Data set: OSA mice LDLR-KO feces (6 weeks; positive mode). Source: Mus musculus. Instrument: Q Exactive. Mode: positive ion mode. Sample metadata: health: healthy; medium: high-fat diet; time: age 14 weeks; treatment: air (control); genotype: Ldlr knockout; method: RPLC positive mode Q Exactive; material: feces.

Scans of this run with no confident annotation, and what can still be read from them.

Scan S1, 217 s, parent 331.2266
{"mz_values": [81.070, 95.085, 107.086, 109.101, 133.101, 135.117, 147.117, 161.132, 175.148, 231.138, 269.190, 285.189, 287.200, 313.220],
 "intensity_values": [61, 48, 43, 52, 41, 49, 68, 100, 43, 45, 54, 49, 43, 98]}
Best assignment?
Fragments with one fitting formula: 161.132 C12H17+, 147.117 C11H15+, 135.117 C10H15+, 133.101 C10H13+, 109.101 C8H13+, 107.086 C8H11+, 95.085 C7H11+, 81.070 C6H9+.

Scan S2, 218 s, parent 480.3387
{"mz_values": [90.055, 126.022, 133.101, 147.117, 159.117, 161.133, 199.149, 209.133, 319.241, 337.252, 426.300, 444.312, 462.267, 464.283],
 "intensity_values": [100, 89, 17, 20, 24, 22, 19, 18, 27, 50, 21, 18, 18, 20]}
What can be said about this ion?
Fragments with one fitting formula: 161.133 C12H17+, 159.117 C12H15+, 147.117 C11H15+, 133.101 C10H13+, 90.055 C3H8NO2+.

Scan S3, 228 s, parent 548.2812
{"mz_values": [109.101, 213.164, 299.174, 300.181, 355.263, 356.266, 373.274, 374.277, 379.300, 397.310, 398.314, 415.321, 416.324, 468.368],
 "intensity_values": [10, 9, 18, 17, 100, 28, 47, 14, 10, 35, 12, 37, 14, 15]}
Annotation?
Fragments with one fitting formula: 109.101 C8H13+.

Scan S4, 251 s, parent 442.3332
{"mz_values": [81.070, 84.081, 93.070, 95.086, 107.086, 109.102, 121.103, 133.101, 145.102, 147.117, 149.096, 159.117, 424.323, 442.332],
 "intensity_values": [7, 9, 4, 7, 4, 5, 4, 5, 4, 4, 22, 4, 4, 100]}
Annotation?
Precursor loses H2O to 424.323. Candidate ion formulas, none certain: C28H44NO3+ 0.86. The first would be C28H43NO3 as [M+H]+. Assuming C28H44NO3+: peaks explained: 424.323 C28H42NO2+, 159.117 C12H15+, 149.096 C10H13O+, 147.117 C11H15+, 145.102 C11H13+, 133.101 C10H13+, 107.086 C8H11+, 95.086 C7H11+, 93.070 C7H9+, 84.081 C5H10N+, 81.070 C6H9+. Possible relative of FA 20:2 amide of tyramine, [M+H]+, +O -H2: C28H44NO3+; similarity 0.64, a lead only.

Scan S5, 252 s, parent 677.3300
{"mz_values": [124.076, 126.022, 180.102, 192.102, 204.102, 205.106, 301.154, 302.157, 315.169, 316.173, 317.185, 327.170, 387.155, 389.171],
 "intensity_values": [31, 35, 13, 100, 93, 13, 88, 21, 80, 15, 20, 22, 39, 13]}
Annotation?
No confident match or formula.

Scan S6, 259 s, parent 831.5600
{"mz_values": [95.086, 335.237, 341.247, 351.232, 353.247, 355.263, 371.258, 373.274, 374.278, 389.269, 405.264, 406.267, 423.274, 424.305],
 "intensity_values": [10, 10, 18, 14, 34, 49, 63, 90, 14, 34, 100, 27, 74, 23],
 "assignment": ["C7H11+", "C24H31O+", "C23H33O2+", "C24H31O2+", "C24H33O2+", "C24H35O2+", "C24H35O3+", "C24H37O3+", "", "C24H37O4+", "C24H37O5+", "", "C24H39O6+", ""]}
Identity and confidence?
Best ion formula, uncertain: C48H79O11+. This ion alone may not settle the call. (p = 0.73)

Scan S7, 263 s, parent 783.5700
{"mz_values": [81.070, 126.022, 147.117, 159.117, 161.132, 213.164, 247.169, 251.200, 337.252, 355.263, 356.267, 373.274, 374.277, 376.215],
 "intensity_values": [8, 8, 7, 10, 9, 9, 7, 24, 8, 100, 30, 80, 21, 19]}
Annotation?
Fragments with one fitting formula: 161.132 C12H17+, 159.117 C12H15+, 147.117 C11H15+, 81.070 C6H9+.

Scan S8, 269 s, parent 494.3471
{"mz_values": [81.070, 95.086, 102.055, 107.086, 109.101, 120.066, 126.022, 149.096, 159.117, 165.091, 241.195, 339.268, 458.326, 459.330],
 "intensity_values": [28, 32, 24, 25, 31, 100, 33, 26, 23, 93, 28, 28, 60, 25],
 "assignment": ["C6H9+", "C7H11+", "C4H8NO2+", "C8H11+", "C8H13+", "C4H10NO3+", "", "C10H13O+", "C12H15+", "C10H13O2+", "C18H25+", "", "C28H44NO4+", ""]}
Identity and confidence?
Likely Thr-UDCA, CC(O)C(NC(=O)CCC(C)C1CCC2C3C(O)CC4CC(O)CCC4(C)C3CCC12C)C(=O)O or a close isomer (C28H47NO6, [M+H]+). Class: Steroids and steroid derivatives. (p = 0.79)

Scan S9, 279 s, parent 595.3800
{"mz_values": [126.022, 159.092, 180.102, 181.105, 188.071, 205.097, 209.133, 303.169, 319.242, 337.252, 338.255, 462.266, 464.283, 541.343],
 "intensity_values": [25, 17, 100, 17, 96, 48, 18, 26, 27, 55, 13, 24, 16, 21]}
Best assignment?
Fragments with one fitting formula: 159.092 C10H11N2+.

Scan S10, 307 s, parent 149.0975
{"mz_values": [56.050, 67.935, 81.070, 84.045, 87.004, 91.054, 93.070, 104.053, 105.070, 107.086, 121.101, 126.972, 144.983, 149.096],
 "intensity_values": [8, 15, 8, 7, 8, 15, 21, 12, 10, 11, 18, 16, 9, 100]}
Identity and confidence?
Fragments with one fitting formula: 121.101 C9H13+, 107.086 C8H11+, 105.070 C8H9+, 93.070 C7H9+, 91.054 C7H7+, 81.070 C6H9+.

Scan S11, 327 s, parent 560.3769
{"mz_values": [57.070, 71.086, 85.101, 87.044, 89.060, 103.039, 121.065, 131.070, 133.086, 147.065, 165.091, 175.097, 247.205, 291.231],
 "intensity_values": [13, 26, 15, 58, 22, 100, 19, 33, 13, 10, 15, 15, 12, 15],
 "assignment": ["C4H9+", "C5H11+", "C6H13+", "C4H7O2+", "C4H9O2+", "C4H7O3+", "C8H9O+", "C6H11O3+", "C6H13O3+", "C6H11O4+", "C10H13O2+", "C8H15O4+", "C17H27O+", "C19H31O2+"]}
Best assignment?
Tentatively CCCCCCCCCc1ccc(OCCOCCOCCOCCOCCOCCOCC(=O)O)cc1 or a related isomer (C29H50O9, [M+NH4]+). (p = 0.52).
Chance of each structure for C29H50O9 [M+NH4]+: CCCCCCCCCc1ccc(OCCOCCOCCOCCOCCOCCOCC(=O)O)cc1 0.36; CCC(C)CCC(CC)c1ccc(OCCOCCOCCOCCOCCOCCOCC(=O)O)cc1 0.08; something else 0.56

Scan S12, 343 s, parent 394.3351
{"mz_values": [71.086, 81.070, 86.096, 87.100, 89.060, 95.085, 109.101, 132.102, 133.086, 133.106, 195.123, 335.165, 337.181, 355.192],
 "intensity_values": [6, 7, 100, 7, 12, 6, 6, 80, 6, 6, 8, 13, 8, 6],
 "assignment": ["C5H11+", "C6H9+", "C5H12N+", "", "", "C7H11+", "C8H13+", "C6H14NO2+", "", "", "", "", "", ""]}
Annotation?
Tentatively the lipid FA 18:2 amide of leucine (C24H43NO3, [M+H]+). (p = 0.66)

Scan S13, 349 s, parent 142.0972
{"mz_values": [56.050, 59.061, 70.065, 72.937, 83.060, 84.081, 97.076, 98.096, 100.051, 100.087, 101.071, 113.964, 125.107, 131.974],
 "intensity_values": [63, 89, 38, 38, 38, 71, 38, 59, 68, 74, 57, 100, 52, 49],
 "assignment": ["C3H6N+", "C2H7N2+", "C4H8N+", "", "C4H7N2+", "C5H10N+", "C5H9N2+", "", "C3H6N3O+", "C4H10N3+", "C4H9N2O+", "", "", ""]}
Annotation?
Ion formula C6H12N3O+; adduct and structure open. (p = 0.98)

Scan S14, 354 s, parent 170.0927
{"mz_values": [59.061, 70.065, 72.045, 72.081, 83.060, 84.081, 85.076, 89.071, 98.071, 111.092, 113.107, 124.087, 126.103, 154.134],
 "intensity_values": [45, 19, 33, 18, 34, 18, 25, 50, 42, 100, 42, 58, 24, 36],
 "assignment": ["C2H7N2+", "C4H8N+", "C3H6NO+", "C4H10N+", "C4H7N2+", "C5H10N+", "C4H9N2+", "C3H9N2O+", "C4H8N3+", "C6H11N2+", "", "C6H10N3+", "C6H12N3+", ""]}
What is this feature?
Likely formula C7H11N3O2 ([M+H]+, ion C7H12N3O2+). (p = 0.78).
Chance of each structure: 1-Methyl-L-histidine, Cn1cnc(CC(N)C(=O)O)c1 as [M+H]+ 0.06; 3-methylhistidine, C[n+]1c[nH]cc1CC(N)C(=O)O as [M+H]+ 0.06; 2-(1H-imidazol-5-ylmethylamino)propanoic acid, CC(NCc1cnc[nH]1)C(=O)O as [M+H]+ 0.04; something else 0.84

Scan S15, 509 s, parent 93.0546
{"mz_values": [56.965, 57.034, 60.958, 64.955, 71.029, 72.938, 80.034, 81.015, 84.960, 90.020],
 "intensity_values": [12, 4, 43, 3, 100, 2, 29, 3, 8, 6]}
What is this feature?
Ion formula C3H9O3+; adduct and structure open. Much of the strong signal is not assigned to this ion.

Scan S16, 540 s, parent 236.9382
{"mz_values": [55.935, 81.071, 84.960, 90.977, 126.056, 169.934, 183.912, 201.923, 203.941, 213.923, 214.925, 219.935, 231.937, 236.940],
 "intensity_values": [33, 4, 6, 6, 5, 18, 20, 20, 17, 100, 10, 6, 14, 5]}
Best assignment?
Reads as inorganic or metal-containing ion. (p = 0.80)
